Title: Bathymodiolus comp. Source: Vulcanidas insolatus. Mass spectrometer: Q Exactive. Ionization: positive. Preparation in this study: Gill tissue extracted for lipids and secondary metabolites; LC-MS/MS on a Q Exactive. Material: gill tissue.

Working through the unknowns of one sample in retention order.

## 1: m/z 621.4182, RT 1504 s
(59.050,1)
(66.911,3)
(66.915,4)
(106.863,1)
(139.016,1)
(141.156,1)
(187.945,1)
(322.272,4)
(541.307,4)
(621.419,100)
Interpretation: The ion is C30H62NaO11+. This ion alone may not settle the call.

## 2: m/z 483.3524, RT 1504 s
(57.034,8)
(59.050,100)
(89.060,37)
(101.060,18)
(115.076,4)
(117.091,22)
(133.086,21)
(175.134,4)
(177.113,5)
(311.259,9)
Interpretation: Likely PPG (8), CC(O)COC(C)COC(C)COC(C)COC(C)COC(C)COC(C)COC(C)CO or a close isomer (C24H50O9, [M+H]+). Estimated probability 0.90.
Annotated peaks: m/z 177.113 C8H17O4+; m/z 133.086 C6H13O3+; m/z 117.091 C6H13O2+; m/z 115.076 C6H11O2+; m/z 101.060 C5H9O2+; m/z 89.060 C4H9O2+; m/z 59.050 C3H7O+; m/z 57.034 C3H5O+
Ranked candidates for C24H50O9 [M+H]+: 0.25 PPG (8), CC(O)COC(C)COC(C)COC(C)COC(C)COC(C)COC(C)COC(C)CO; 0.12 CC(O)COC(C)COC(C)COC(C)COCC(C)OCC(C)OCC(C)OCC(C)O; 0.63 not listed

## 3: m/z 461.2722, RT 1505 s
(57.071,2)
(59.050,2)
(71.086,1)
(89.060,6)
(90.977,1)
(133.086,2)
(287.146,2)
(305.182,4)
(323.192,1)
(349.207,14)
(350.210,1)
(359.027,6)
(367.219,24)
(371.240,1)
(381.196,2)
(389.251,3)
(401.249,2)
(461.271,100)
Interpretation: Small ions: 89.060 C4H9O2+, 71.086 C5H11+, 57.071 C4H9+. Commonly read as 89.060 (polyethylene glycol unit), though other structures fit. No confident formula. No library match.

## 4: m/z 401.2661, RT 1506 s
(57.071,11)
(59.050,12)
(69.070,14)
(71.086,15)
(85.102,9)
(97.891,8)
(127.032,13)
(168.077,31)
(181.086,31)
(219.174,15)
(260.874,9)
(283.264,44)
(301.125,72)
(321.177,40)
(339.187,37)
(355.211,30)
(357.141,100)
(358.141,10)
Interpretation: The ion is C23H38NaO4+. This ion alone may not settle the call.

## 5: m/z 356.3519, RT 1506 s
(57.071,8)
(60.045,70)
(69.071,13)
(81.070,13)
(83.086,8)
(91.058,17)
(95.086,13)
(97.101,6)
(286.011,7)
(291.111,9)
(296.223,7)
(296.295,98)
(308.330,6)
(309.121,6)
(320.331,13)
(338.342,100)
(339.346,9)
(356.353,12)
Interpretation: Likely formula C22H45NO2 ([M+H]+, ion C22H46NO2+).

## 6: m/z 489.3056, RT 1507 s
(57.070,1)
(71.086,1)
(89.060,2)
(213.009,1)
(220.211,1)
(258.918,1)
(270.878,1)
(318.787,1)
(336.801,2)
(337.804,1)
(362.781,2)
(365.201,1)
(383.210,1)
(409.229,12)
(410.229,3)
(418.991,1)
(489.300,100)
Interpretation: Small ions: 89.060 C4H9O2+, 71.086 C5H11+, 57.070 C4H9+. Commonly read as 89.060 (polyethylene glycol unit), though other structures fit. No confident formula. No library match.

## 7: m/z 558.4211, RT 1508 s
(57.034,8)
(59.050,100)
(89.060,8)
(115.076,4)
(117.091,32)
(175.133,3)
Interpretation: [M+NH4]+ of C27H56O10; best candidate, uncertain: PPG (9), CC(O)COC(C)COC(C)COC(C)COC(C)COC(C)COC(C)COC(C)COC(C)CO. Class: Organooxygen compounds. Estimated probability 0.58.
Annotated peaks: m/z 117.091 C6H13O2+; m/z 89.060 C4H9O2+; m/z 59.050 C3H7O+; m/z 57.034 C3H5O+
Ranked candidates for C27H56O10 [M+NH4]+: 0.58 PPG (9), CC(O)COC(C)COC(C)COC(C)COC(C)COC(C)COC(C)COC(C)COC(C)CO; 0.42 not listed

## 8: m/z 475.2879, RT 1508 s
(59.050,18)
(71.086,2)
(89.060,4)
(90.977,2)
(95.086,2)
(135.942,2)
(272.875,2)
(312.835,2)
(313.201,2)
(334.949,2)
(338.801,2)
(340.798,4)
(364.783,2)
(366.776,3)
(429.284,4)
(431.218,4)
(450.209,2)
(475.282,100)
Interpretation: Mass differences fit CH2O2 to 429.284. Small ions: 95.086 C7H11+, 89.060 C4H9O2+, 71.086 C5H11+, 59.050 C3H7O+. Commonly read as 89.060 (polyethylene glycol unit), though other structures fit. Candidate ion formulas, none certain: C28H43O4S+ (39% of fragment height). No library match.

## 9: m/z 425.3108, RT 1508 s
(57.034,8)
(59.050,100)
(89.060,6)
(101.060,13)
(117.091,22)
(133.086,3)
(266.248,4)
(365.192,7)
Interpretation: [M+H]+ of C21H44O8, probably PPG (7), CC(O)COC(C)COC(C)COC(C)COC(C)COC(C)COC(C)CO. Estimated probability 0.72.
Annotated peaks: m/z 117.091 C6H13O2+; m/z 101.060 C5H9O2+; m/z 89.060 C4H9O2+; m/z 59.050 C3H7O+; m/z 57.034 C3H5O+
Ranked candidates for C21H44O8 [M+H]+: 0.72 PPG (7), CC(O)COC(C)COC(C)COC(C)COC(C)COC(C)COC(C)CO; 0.28 not listed

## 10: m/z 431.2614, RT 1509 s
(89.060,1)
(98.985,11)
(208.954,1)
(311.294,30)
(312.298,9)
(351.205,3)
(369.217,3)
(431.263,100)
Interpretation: The ion is C20H40NaO8+. This ion alone may not settle the call.

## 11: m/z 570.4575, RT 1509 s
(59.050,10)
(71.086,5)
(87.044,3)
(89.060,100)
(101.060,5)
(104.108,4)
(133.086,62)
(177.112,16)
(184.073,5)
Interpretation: Best ion formula, uncertain: C29H64NO9+. Estimated probability 0.66.
Annotated peaks: m/z 177.112 C8H17O4+; m/z 133.086 C6H13O3+; m/z 101.060 C5H9O2+; m/z 89.060 C4H9O2+; m/z 71.086 C5H11+; m/z 59.050 C3H7O+
Ranked candidates for C29H60O9 [M+NH4]+: 0.13 CCCCCCCCCCCCCOCCOCCOCCOCCOCCOCCOCCOCCO; 0.04 CCCCCCCCCCCCOCC(C)OCCOCCOCCOCCOCCOCCOCCO; 0.83 not listed

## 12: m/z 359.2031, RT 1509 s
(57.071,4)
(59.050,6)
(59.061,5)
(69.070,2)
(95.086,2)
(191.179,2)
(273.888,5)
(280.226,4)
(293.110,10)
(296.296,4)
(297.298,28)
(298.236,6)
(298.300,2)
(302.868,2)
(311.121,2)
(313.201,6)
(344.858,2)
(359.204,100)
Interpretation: Small ions: 95.086 C7H11+, 69.070 C5H9+, 59.061 C2H7N2+. No confident formula. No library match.

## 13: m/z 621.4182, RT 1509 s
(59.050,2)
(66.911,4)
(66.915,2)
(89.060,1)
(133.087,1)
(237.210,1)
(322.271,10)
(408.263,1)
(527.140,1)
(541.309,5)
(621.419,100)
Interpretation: The ion is C30H62NaO11+. This ion alone may not settle the call.

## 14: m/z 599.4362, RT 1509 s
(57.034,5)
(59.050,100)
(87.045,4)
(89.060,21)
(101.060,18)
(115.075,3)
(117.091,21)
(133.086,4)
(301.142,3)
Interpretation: [M+H]+ of C30H62O11; a weak lead is CC(O)COC(C)COC(C)COC(C)COC(C)COCC(C)OCC(C)OCC(C)OCC(C)OCC(C)O or something close to it. Estimated probability 0.52.
Annotated peaks: m/z 133.086 C6H13O3+; m/z 117.091 C6H13O2+; m/z 101.060 C5H9O2+; m/z 89.060 C4H9O2+; m/z 87.045 C4H7O2+; m/z 59.050 C3H7O+; m/z 57.034 C3H5O+
Ranked candidates for C30H62O11 [M+H]+: 0.30 PPG (10), CC(O)COC(C)COC(C)COC(C)COC(C)COC(C)COC(C)COC(C)COC(C)COC(C)CO; 0.13 CC(O)COC(C)COC(C)COC(C)COC(C)COCC(C)OCC(C)OCC(C)OCC(C)OCC(C)O; 0.57 not listed

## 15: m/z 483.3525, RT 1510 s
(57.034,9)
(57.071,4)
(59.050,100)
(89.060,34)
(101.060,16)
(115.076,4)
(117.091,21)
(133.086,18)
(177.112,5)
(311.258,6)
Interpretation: Likely PPG (8), CC(O)COC(C)COC(C)COC(C)COC(C)COC(C)COC(C)COC(C)CO or a close isomer (C24H50O9, [M+H]+). Class: Organooxygen compounds. Estimated probability 0.90.
Annotated peaks: m/z 177.112 C8H17O4+; m/z 133.086 C6H13O3+; m/z 117.091 C6H13O2+; m/z 101.060 C5H9O2+; m/z 89.060 C4H9O2+; m/z 59.050 C3H7O+; m/z 57.034 C3H5O+
Ranked candidates for C24H50O9 [M+H]+: 0.25 PPG (8), CC(O)COC(C)COC(C)COC(C)COC(C)COC(C)COC(C)COC(C)CO; 0.12 CC(O)COC(C)COC(C)COC(C)COCC(C)OCC(C)OCC(C)OCC(C)O; 0.63 not listed

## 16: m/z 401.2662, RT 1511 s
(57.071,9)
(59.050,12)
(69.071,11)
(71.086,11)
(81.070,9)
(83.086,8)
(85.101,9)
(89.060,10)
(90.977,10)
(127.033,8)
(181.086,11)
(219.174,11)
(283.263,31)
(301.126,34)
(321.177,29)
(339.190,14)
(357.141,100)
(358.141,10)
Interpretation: The ion is C23H38NaO4+. This ion alone may not settle the call.

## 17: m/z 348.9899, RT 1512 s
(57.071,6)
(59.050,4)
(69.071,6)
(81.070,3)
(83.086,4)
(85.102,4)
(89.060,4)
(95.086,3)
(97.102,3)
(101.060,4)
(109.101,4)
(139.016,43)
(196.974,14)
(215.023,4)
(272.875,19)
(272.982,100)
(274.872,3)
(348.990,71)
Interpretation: The ion is C9H18Cl3NaO4P+.

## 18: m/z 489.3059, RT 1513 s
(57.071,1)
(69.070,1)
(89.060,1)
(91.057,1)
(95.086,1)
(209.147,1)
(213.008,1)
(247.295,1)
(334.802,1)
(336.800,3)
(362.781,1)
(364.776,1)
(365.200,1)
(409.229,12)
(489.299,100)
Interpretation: Small ions: 95.086 C7H11+, 89.060 C4H9O2+, 69.070 C5H9+, 57.071 C4H9+. No confident formula. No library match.

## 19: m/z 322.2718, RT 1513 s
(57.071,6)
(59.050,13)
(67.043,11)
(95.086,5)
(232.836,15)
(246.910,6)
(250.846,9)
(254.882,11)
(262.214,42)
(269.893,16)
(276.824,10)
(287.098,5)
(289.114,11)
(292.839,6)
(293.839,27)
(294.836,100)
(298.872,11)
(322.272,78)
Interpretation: Small ions: 95.086 C7H11+, 57.071 C4H9+. No confident formula. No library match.

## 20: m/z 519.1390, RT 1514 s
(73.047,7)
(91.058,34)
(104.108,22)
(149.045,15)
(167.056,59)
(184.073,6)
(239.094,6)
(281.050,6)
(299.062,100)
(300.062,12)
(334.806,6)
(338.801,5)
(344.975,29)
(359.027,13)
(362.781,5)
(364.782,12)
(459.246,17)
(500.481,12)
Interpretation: Reads as siloxane background ion. Estimated probability 0.95.

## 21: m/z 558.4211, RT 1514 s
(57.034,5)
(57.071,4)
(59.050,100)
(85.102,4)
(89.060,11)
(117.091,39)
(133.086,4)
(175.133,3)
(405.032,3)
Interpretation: [M+NH4]+ of C27H56O10; best candidate, uncertain: PPG (9), CC(O)COC(C)COC(C)COC(C)COC(C)COC(C)COC(C)COC(C)COC(C)CO. Estimated probability 0.57.
Annotated peaks: m/z 133.086 C6H13O3+; m/z 117.091 C6H13O2+; m/z 89.060 C4H9O2+; m/z 59.050 C3H7O+; m/z 57.034 C3H5O+
Ranked candidates for C27H56O10 [M+NH4]+: 0.57 PPG (9), CC(O)COC(C)COC(C)COC(C)COC(C)COC(C)COC(C)COC(C)COC(C)CO; 0.43 not listed

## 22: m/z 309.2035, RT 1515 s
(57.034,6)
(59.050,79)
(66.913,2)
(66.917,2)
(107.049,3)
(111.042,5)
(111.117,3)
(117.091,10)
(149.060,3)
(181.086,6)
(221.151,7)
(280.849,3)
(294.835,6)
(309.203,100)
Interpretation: [M+Na]+ of C16H30O4; best candidate, uncertain: 2,2,4-Trimethyl-1,3-pentadienol diisobutyrate, CC(C)C(=O)OCC(C)(C)C(OC(=O)C(C)C)C(C)C. Estimated probability 0.52.
Annotated peaks: m/z 309.203 C16H30NaO4+ (precursor); m/z 221.151 C12H22NaO2+; m/z 117.091 C6H13O2+; m/z 111.042 C4H8NaO2+; m/z 59.050 C3H7O+; m/z 57.034 C3H5O+
Ranked candidates for C16H30O4 [M+Na]+: 0.52 2,2,4-Trimethyl-1,3-pentadienol diisobutyrate, CC(C)C(=O)OCC(C)(C)C(OC(=O)C(C)C)C(C)C; 0.48 not listed

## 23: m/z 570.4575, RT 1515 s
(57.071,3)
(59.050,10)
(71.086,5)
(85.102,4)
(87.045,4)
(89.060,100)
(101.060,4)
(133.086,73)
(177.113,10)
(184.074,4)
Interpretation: Best ion formula, uncertain: C29H64NO9+. Estimated probability 0.66.
Annotated peaks: m/z 177.113 C8H17O4+; m/z 133.086 C6H13O3+; m/z 101.060 C5H9O2+; m/z 89.060 C4H9O2+; m/z 71.086 C5H11+; m/z 59.050 C3H7O+
Ranked candidates for C29H60O9 [M+NH4]+: 0.13 CCCCCCCCCCCCCOCCOCCOCCOCCOCCOCCOCCOCCO; 0.04 CCCCCCCCCCCCOCC(C)OCCOCCOCCOCCOCCOCCOCCO; 0.83 not listed

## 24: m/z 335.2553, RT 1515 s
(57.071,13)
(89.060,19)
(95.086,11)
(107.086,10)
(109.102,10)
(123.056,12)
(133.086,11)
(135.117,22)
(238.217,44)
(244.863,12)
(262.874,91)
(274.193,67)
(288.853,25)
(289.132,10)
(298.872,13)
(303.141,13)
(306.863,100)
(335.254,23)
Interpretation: Small ions: 135.117 C10H15+, 133.086 C6H13O3+, 123.056 C6H7N2O+, 109.102 C8H13+, 107.086 C8H11+, 95.086 C7H11+, 89.060 C4H9O2+. Commonly read as 89.060 (polyethylene glycol unit), though other structures fit. No confident formula. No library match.

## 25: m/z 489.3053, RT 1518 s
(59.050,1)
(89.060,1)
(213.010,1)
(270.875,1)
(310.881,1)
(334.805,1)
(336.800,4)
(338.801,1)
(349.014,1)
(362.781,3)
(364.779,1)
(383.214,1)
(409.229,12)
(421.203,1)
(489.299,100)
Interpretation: Small ions: 89.060 C4H9O2+, 59.050 C3H7O+. No confident formula. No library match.
